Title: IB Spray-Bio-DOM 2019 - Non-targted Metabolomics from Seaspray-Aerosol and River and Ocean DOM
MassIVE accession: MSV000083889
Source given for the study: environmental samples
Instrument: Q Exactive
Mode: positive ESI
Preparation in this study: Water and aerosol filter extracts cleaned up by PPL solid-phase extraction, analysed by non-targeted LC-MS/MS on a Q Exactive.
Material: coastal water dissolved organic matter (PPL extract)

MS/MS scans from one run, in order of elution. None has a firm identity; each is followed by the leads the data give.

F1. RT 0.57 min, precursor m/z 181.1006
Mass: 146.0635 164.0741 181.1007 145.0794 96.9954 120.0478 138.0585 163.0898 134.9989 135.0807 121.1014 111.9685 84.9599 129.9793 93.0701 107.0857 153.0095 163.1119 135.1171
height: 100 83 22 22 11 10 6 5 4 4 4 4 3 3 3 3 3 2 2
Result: Ion C6H17N2O2S+, likely [M+H]+ of C6H16N2O2S; structure open. (p = 0.76).
Peak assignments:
120.0478 C4H10NOS+
138.0585 C4H12NO2S+
145.0794 C6H13N2S+
146.0635 C6H12NOS+
163.0898 C6H15N2OS+
164.0741 C6H14NO2S+
181.1007 precursor

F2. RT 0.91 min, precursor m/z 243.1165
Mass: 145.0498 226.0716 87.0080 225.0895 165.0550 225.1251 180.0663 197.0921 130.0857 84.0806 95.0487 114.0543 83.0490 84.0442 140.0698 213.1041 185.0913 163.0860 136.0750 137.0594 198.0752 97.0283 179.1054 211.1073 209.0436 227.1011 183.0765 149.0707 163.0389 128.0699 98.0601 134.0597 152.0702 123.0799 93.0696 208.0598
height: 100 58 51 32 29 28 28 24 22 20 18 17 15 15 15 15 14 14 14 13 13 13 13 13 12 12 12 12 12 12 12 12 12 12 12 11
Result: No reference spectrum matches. No confident formula. Fragments with one fitting formula: 98.0601 C5H8NO+, 97.0283 C5H5O2+, 93.0696 C7H9+, 84.0806 C5H10N+, 84.0442 C4H6NO+, 83.0490 C5H7O+.

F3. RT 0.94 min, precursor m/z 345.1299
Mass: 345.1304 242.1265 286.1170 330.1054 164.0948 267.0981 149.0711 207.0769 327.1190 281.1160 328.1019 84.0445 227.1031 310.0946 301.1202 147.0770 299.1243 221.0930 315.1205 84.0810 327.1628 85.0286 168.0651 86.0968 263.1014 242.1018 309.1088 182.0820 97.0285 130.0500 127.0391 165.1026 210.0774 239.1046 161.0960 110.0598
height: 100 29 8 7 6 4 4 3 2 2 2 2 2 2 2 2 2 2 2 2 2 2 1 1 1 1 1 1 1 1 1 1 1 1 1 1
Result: Ion C14H21N2O8+, likely [M+H]+ of C14H20N2O8; structure open. Class: Carboxylic acids and derivatives. (p = 0.84).
Peak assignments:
84.0445 C4H6NO+
84.0810 C5H10N+
85.0286 C4H5O2+
86.0968 C5H12N+
97.0285 C5H5O2+
127.0391 C6H7O3+
130.0500 C5H8NO3+
147.0770 C5H11N2O3+
149.0711 C8H9N2O+
164.0948 C9H12N2O+•
165.1026 C9H13N2O+
168.0651 C8H10NO3+
182.0820 C9H12NO3+
207.0769 C10H11N2O3+
210.0774 C10H12NO4+
221.0930 C11H13N2O3+
227.1031 C10H15N2O4+
242.1018 C11H16NO5+
242.1265 C11H18N2O4+•
267.0981 C12H15N2O5+
286.1170 C12H18N2O6+•
299.1243 C13H19N2O6+
309.1088 C14H17N2O6+
327.1190 C14H19N2O7+
330.1054 C13H18N2O8+•
345.1304 precursor

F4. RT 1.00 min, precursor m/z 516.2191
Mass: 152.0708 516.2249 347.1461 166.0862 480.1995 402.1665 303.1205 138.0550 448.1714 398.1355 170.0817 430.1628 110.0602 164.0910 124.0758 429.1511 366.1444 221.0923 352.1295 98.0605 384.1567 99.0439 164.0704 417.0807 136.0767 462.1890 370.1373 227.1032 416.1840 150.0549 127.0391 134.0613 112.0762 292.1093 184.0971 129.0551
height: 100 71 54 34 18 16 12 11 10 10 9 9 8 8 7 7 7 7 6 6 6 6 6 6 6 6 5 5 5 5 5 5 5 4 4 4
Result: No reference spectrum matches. Candidate ion formulas, none certain: C22H34N3O11+ (92% of fragment height). Fragments with one fitting formula: 170.0817 C8H12NO3+, 152.0708 C8H10NO2+, 138.0550 C7H8NO2+, 124.0758 C7H10NO+, 110.0602 C6H8NO+, 99.0439 C5H7O2+, 98.0605 C5H8NO+.

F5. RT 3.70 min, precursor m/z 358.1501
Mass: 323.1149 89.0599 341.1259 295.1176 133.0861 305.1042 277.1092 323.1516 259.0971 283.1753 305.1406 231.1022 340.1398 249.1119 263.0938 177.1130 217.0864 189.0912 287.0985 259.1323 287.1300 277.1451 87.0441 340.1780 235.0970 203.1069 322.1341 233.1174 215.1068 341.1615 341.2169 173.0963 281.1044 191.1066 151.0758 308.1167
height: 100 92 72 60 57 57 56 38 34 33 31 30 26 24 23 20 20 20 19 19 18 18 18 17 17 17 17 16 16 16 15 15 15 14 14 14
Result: Composition C16H24NO8+; not identified further. This scan alone may not settle the call. (p = 0.98).
Peak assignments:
87.0441 C4H7O2+
89.0599 C4H9O2+
133.0861 C6H13O3+
151.0758 C9H11O2+
173.0963 C12H13O+
177.1130 C8H17O4+
189.0912 C12H13O2+
191.1066 C12H15O2+
203.1069 C13H15O2+
215.1068 C14H15O2+
217.0864 C13H13O3+
231.1022 C14H15O3+
233.1174 C14H17O3+
235.0970 C13H15O4+
249.1119 C14H17O4+
259.0971 C15H15O4+
295.1176 C15H19O6+
340.1398 C16H22NO7+

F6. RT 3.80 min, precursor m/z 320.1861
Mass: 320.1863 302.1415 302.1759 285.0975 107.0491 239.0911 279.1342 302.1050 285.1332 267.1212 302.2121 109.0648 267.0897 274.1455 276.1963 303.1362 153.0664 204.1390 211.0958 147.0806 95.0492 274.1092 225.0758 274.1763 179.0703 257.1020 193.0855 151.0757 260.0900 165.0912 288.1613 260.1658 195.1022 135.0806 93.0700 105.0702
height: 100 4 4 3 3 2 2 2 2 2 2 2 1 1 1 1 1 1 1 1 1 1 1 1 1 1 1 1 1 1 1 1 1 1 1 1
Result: Best ion formula, uncertain: C18H26NO4+. (p = 0.85).
Peak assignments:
93.0700 C7H9+
95.0492 C6H7O+
105.0702 C8H9+
107.0491 C7H7O+
109.0648 C7H9O+
135.0806 C9H11O+
147.0806 C10H11O+
151.0757 C9H11O2+
165.0912 C10H13O2+
179.0703 C10H11O3+
193.0855 C11H13O3+
195.1022 C11H15O3+
204.1390 C13H18NO+
211.0958 C11H15O4+
260.1658 C16H22NO2+
276.1963 C17H26NO2+
302.1759 C18H24NO3+
320.1863 precursor

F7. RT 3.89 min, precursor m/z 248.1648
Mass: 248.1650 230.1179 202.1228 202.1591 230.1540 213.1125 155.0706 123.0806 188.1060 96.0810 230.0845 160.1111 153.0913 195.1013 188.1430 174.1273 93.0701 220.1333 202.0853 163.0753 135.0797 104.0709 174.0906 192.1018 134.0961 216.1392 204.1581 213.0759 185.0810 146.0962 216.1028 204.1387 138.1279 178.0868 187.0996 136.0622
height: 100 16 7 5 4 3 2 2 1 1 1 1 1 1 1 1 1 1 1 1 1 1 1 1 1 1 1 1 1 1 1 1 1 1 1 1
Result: Ion C15H22NO2+, likely [M+H]+ of C15H21NO2; structure open.

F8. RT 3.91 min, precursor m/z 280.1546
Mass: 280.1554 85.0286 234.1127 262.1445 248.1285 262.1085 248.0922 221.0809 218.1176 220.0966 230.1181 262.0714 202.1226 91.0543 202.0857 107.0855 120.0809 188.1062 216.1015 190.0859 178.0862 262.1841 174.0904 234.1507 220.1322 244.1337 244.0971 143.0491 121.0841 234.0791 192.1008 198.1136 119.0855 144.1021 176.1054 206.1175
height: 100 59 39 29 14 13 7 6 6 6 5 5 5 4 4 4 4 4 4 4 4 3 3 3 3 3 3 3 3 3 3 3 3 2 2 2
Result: Composition C15H22NO4+; not identified further. This scan alone may not settle the call. (p = 0.98).
Peak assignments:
85.0286 C4H5O2+
91.0543 C7H7+
107.0855 C8H11+
119.0855 C9H11+
120.0809 C8H10N+
143.0491 C10H7O+
144.1021 C7H14NO2+
178.0862 C10H12NO2+
190.0859 C11H12NO2+
198.1136 C10H16NO3+
202.0857 C12H12NO2+
202.1226 C13H16NO+
216.1015 C13H14NO2+
218.1176 C13H16NO2+
220.0966 C12H14NO3+
221.0809 C12H13O4+
230.1181 C14H16NO2+
234.1127 C13H16NO3+
244.1337 C15H18NO2+
248.1285 C14H18NO3+
262.1445 C15H20NO3+
280.1554 precursor

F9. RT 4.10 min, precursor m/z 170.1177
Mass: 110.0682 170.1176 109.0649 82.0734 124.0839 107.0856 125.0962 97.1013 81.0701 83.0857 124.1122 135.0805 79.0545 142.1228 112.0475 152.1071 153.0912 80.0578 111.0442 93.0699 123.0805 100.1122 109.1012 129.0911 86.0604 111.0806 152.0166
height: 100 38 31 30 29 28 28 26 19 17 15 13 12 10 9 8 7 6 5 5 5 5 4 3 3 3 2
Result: Composition C9H16NO2+; not identified further. (p = 1.00).
Peak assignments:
79.0545 C6H7+
81.0701 C6H9+
83.0857 C6H11+
93.0699 C7H9+
97.1013 C7H13+
100.1122 C6H14N+
107.0856 C8H11+
109.0649 C7H9O+
111.0442 C6H7O2+
123.0805 C8H11O+
124.1122 C8H14N+
125.0962 C8H13O+
135.0805 C9H11O+
142.1228 C8H16NO+
152.1071 C9H14NO+
153.0912 C9H13O2+
170.1176 precursor

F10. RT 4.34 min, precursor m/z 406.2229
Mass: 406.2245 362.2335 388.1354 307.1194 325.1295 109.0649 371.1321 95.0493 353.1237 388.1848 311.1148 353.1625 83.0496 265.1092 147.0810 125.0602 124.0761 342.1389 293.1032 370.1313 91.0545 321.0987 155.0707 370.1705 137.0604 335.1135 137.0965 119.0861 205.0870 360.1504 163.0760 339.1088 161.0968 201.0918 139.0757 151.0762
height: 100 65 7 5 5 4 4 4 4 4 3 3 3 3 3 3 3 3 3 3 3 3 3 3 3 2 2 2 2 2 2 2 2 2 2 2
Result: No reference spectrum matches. Candidate ion formulas, none certain: C22H32NO6+ (55% of fragment height). Precursor loses CO2 to 362.2335. Fragments with one fitting formula: 109.0649 C7H9O+, 95.0493 C6H7O+.

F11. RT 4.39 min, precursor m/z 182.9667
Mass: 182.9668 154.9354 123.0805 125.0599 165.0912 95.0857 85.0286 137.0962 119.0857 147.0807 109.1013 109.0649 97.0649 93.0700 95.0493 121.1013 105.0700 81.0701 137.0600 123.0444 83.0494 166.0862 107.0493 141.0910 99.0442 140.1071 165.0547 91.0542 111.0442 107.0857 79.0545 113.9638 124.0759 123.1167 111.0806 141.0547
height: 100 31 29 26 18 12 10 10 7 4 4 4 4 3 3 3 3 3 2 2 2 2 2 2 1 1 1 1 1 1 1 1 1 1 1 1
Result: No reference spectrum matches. No confident formula. Precursor loses C2H4 to 154.9354.

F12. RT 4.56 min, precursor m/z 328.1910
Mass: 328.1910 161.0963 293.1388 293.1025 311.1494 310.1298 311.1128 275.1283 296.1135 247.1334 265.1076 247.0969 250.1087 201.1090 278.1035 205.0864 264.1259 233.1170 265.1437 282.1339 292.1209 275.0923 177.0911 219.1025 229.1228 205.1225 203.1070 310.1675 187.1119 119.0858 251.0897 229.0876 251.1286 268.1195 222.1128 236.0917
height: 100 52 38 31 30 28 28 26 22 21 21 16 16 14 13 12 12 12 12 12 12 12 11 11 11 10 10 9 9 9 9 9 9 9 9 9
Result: Best ion formula, uncertain: C20H26NO3+.

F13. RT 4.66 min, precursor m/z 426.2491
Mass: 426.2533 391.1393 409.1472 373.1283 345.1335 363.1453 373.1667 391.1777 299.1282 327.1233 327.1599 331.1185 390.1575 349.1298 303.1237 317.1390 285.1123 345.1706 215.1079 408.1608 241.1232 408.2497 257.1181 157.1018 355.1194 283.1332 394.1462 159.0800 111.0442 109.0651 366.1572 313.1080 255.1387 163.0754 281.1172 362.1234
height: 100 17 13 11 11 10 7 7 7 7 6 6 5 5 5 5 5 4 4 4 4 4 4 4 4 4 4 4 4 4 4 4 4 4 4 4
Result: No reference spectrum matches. No confident formula. Fragments with one fitting formula: 157.1018 C12H13+, 111.0442 C6H7O2+, 109.0651 C7H9O+.

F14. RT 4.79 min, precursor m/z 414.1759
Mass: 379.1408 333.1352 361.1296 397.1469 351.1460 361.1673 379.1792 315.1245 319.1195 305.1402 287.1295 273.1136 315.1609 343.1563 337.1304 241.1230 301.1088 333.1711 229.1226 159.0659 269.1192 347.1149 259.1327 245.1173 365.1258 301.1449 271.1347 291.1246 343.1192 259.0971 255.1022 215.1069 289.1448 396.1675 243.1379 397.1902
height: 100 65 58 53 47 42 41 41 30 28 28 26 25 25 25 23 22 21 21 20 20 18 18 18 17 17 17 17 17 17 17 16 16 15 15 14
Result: Ion C19H28NO9+, likely [M+NH4]+ of C19H24O9; structure open.

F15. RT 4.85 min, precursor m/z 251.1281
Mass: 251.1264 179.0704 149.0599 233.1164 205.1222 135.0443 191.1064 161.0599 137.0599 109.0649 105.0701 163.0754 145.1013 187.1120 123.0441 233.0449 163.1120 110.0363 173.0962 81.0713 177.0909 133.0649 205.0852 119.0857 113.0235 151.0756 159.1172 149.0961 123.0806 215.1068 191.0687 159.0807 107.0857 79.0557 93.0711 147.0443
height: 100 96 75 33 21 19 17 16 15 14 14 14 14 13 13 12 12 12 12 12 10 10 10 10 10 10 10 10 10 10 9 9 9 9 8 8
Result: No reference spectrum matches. No confident formula. Precursor loses H2O to 233.1164, CH2O2 to 205.1222, C2H4O2 to 191.1064, C6H10O4 to 105.0701. Fragments with one fitting formula: 163.1120 C11H15O+, 159.1172 C12H15+, 151.0756 C9H11O2+, 149.0961 C10H13O+, 145.1013 C11H13+, 137.0599 C8H9O2+, 123.0806 C8H11O+, 123.0441 C7H7O2+, 119.0857 C9H11+, 113.0235 C5H5O3+, 109.0649 C7H9O+, 107.0857 C8H11+, 105.0701 C8H9+.

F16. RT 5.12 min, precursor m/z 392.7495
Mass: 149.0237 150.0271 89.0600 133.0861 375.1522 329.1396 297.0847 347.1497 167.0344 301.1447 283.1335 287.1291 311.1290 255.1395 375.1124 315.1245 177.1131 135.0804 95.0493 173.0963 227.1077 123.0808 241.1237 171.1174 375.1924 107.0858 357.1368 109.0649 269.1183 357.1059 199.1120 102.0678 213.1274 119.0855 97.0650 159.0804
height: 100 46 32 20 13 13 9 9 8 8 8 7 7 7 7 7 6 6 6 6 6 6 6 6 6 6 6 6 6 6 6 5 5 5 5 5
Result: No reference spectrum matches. No confident formula. Fragments with one fitting formula: 171.1174 C13H15+, 135.0804 C9H11O+, 133.0861 C6H13O3+, 123.0808 C8H11O+, 119.0855 C9H11+, 109.0649 C7H9O+, 107.0858 C8H11+, 95.0493 C6H7O+, 89.0600 C4H9O2+.
